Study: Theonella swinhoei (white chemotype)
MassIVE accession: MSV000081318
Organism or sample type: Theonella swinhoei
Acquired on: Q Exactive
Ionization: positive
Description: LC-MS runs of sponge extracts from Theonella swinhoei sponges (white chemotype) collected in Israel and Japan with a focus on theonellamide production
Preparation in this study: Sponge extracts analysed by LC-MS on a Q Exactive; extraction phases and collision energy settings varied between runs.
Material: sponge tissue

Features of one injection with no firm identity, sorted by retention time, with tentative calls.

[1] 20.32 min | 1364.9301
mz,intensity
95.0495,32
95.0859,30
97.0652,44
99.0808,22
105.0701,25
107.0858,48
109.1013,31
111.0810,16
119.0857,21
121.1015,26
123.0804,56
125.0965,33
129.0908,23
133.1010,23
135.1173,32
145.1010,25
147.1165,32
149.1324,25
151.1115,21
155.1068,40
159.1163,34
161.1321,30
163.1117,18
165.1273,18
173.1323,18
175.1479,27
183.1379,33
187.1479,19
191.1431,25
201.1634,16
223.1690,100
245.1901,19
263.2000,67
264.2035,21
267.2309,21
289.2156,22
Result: Tentative composition C76H131O20+. What was isolated is the M+1 isotope of that ion. (p = 0.73)

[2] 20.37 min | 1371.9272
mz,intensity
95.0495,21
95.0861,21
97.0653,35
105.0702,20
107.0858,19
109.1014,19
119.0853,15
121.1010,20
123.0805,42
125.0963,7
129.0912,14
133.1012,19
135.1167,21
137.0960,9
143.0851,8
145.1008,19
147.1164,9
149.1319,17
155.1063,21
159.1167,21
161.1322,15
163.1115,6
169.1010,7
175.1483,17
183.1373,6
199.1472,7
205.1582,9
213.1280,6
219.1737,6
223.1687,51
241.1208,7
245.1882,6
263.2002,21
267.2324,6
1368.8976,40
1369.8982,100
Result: Tentative composition C78H131O19+. This ion alone may not settle the call. (p = 0.79).
Fragment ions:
- 95.0495: C6H7O+
- 95.0861: C7H11+
- 97.0653: C6H9O+
- 105.0702: C8H9+
- 107.0858: C8H11+
- 109.1014: C8H13+
- 119.0853: C9H11+
- 121.1010: C9H13+
- 123.0805: C8H11O+
- 125.0963: C8H13O+
- 129.0912: C7H13O2+
- 133.1012: C10H13+
- 135.1167: C10H15+
- 137.0960: C9H13O+
- 145.1008: C11H13+
- 147.1164: C11H15+
- 155.1063: C9H15O2+
- 159.1167: C12H15+
- 161.1322: C12H17+
- 163.1115: C11H15O+
- 169.1010: C13H13+
- 175.1483: C13H19+
- 213.1280: C15H17O+
- 267.2324: C17H31O2+

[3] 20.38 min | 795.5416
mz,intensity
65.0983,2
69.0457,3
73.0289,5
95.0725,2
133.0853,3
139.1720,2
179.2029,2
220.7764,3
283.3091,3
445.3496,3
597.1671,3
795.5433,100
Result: Tentative composition C39H80NaO14+. This ion alone may not settle the call.

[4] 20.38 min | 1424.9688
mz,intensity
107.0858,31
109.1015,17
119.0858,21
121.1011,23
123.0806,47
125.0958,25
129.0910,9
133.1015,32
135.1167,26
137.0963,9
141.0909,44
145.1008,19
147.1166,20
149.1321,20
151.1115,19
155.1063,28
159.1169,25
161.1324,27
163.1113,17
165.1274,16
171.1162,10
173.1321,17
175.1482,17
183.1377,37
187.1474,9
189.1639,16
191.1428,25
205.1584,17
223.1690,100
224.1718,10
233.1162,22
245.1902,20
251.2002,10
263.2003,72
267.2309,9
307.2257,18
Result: Tentative composition C78H138NO21+. This ion alone may not settle the call. (p = 0.69).
Fragment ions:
- 107.0858: C8H11+
- 109.1015: C8H13+
- 119.0858: C9H11+
- 121.1011: C9H13+
- 123.0806: C8H11O+
- 125.0958: C8H13O+
- 129.0910: C7H13O2+
- 133.1015: C10H13+
- 135.1167: C10H15+
- 137.0963: C9H13O+
- 141.0909: C8H13O2+
- 145.1008: C11H13+
- 147.1166: C11H15+
- 149.1321: C11H17+
- 151.1115: C10H15O+
- 155.1063: C9H15O2+
- 159.1169: C12H15+
- 161.1324: C12H17+
- 165.1274: C11H17O+
- 175.1482: C13H19+
- 183.1377: C11H19O2+
- 189.1639: C14H21+
- 245.1902: C17H25O+

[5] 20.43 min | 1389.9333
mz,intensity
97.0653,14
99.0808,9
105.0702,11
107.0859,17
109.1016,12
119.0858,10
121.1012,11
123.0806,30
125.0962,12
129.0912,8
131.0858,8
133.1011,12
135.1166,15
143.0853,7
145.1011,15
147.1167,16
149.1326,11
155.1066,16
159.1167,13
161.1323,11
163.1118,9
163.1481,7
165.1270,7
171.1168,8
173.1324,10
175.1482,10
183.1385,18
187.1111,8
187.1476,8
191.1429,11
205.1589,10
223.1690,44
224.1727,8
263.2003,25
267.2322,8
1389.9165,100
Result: Tentative composition C78H133O20+. (p = 0.81).
Fragment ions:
- 97.0653: C6H9O+
- 99.0808: C6H11O+
- 105.0702: C8H9+
- 107.0859: C8H11+
- 109.1016: C8H13+
- 119.0858: C9H11+
- 121.1012: C9H13+
- 123.0806: C8H11O+
- 125.0962: C8H13O+
- 129.0912: C7H13O2+
- 131.0858: C10H11+
- 133.1011: C10H13+
- 135.1166: C10H15+
- 143.0853: C11H11+
- 145.1011: C11H13+
- 147.1167: C11H15+
- 149.1326: C11H17+
- 155.1066: C9H15O2+
- 159.1167: C12H15+
- 161.1323: C12H17+
- 163.1118: C11H15O+
- 163.1481: C12H19+
- 171.1168: C13H15+
- 173.1324: C13H17+
- 175.1482: C13H19+
- 183.1385: C11H19O2+
- 191.1429: C13H19O+
- 205.1589: C14H21O+
- 267.2322: C17H31O2+

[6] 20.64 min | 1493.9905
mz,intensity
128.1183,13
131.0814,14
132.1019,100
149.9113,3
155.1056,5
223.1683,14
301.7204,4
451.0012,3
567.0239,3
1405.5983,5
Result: By mass alone: 131.0814 C5H11N2O2+, 128.1183 C6H14N3+.

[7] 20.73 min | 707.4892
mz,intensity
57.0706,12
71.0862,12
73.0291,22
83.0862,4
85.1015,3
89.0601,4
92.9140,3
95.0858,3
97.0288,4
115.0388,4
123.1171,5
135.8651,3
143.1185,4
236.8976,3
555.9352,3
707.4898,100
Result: Tentative formulas, best first: C44H67O7+, score 0.24. By mass alone: 143.1185 C7H15N2O+, 123.1171 C9H15+, 115.0388 C5H7O3+, 97.0288 C5H5O2+, 95.0858 C7H11+, 89.0601 C4H9O2+, 85.1015 C6H13+, 83.0862 C6H11+, 73.0291 C3H5O2+, 71.0862 C5H11+, 57.0706 C4H9+. Commonly read as 89.0601 (polyethylene glycol unit), though other structures fit.

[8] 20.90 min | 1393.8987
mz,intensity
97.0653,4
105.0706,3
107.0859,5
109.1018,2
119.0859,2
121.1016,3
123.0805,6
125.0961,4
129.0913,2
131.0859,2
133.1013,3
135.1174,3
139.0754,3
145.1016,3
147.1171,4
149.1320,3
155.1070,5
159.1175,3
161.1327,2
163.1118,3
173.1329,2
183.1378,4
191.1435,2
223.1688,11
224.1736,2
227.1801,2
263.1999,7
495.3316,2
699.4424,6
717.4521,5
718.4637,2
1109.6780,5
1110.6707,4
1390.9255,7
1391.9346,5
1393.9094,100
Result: By mass alone: 173.1329 C13H17+, 161.1327 C12H17+, 159.1175 C12H15+, 147.1171 C11H15+, 145.1016 C11H13+, 135.1174 C10H15+, 133.1013 C10H13+, 131.0859 C10H11+, 121.1016 C9H13+, 119.0859 C9H11+, 109.1018 C8H13+, 107.0859 C8H11+, 105.0706 C8H9+, 97.0653 C6H9O+.

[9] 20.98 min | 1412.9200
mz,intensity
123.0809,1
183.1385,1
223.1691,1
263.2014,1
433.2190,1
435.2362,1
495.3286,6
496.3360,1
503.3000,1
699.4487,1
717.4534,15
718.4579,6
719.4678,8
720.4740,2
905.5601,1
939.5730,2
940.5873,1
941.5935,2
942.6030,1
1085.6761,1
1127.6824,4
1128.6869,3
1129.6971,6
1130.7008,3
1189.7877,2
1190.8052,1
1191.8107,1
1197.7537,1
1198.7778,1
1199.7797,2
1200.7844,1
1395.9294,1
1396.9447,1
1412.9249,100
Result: Tentative composition C78H132NaO20+. What was isolated is the M+1 isotope of that ion.

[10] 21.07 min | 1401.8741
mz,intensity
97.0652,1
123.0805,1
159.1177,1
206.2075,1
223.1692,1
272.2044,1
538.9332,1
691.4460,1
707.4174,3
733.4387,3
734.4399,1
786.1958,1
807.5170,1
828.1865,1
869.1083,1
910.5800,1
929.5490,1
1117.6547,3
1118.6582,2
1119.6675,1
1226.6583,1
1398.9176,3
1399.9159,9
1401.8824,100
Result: Tentative composition C76H130KO20+. This ion alone may not settle the call.

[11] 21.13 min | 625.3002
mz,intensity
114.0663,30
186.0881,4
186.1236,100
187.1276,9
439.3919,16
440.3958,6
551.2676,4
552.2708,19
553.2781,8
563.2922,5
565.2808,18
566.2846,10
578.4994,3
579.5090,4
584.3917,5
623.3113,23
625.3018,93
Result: Mass differences fit C2H4O2 to 565.2808. By mass alone: 114.0663 C4H8N3O+.

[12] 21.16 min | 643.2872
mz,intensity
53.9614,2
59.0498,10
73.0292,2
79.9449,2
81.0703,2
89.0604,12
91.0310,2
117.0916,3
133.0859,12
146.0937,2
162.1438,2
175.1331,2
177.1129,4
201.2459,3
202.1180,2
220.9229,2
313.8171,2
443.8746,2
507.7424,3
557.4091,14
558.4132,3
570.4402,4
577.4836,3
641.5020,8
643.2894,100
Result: By mass alone: 117.0916 C6H13O2+, 89.0604 C4H9O2+, 81.0703 C6H9+, 73.0292 C3H5O2+, 59.0498 C3H7O+. Commonly read as 89.0604 (polyethylene glycol unit), though other structures fit.

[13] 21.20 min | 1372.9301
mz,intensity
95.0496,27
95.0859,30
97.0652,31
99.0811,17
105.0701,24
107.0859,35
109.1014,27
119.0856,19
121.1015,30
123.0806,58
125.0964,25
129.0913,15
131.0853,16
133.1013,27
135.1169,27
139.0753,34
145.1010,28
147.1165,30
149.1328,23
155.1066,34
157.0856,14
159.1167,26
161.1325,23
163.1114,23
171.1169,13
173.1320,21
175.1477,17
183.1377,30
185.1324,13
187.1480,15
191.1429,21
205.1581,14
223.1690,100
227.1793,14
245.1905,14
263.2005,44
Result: By mass alone: 171.1169 C13H15+, 161.1325 C12H17+, 149.1328 C11H17+, 135.1169 C10H15+, 133.1013 C10H13+, 129.0913 C7H13O2+, 125.0964 C8H13O+, 121.1015 C9H13+, 119.0856 C9H11+, 109.1014 C8H13+, 107.0859 C8H11+, 105.0701 C8H9+, 99.0811 C6H11O+, 97.0652 C6H9O+, 95.0859 C7H11+, 95.0496 C6H7O+.

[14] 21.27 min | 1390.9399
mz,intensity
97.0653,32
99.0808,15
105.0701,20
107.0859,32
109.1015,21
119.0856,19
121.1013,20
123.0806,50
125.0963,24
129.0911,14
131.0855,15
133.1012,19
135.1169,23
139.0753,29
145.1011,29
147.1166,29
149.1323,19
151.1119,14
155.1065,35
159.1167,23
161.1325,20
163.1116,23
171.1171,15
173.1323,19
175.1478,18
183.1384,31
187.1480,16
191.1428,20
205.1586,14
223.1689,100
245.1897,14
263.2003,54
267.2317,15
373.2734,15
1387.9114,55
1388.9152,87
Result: By mass alone: 171.1171 C13H15+, 161.1325 C12H17+, 145.1011 C11H13+, 135.1169 C10H15+, 133.1012 C10H13+, 131.0855 C10H11+, 121.1013 C9H13+, 119.0856 C9H11+, 109.1015 C8H13+, 107.0859 C8H11+, 105.0701 C8H9+, 99.0808 C6H11O+, 97.0653 C6H9O+.

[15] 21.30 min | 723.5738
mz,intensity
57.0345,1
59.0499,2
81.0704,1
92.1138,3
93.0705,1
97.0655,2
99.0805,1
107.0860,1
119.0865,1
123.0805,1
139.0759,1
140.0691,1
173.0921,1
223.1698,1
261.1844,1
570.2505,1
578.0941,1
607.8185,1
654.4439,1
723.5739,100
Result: Likely formula C41H80O8 ([M+Na]+, ion C41H80NaO8+). This ion alone may not settle the call. (p = 0.90).
Fragment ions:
- 57.0345: C3H5O+
- 59.0499: C3H7O+
- 81.0704: C6H9+
- 93.0705: C7H9+
- 97.0655: C6H9O+
- 99.0805: C6H11O+
- 107.0860: C8H11+
- 119.0865: C9H11+
- 123.0805: C8H11O+
- 139.0759: C8H11O2+
- 223.1698: C14H23O2+
- 261.1844: C15H26NaO2+
- 723.5739: C41H80NaO8+ precursor

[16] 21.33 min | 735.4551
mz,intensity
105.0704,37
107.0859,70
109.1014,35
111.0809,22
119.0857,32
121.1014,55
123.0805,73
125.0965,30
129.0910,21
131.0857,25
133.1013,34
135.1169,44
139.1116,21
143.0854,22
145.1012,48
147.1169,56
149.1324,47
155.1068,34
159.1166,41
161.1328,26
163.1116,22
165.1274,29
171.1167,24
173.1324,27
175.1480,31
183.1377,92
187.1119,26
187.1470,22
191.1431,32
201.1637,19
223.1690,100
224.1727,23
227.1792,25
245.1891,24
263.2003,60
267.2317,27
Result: By mass alone: 173.1324 C13H17+, 161.1328 C12H17+, 149.1324 C11H17+, 147.1169 C11H15+, 145.1012 C11H13+, 143.0854 C11H11+, 135.1169 C10H15+, 133.1013 C10H13+, 131.0857 C10H11+, 125.0965 C8H13O+, 121.1014 C9H13+, 119.0857 C9H11+, 111.0809 C7H11O+, 109.1014 C8H13+, 107.0859 C8H11+, 105.0704 C8H9+.
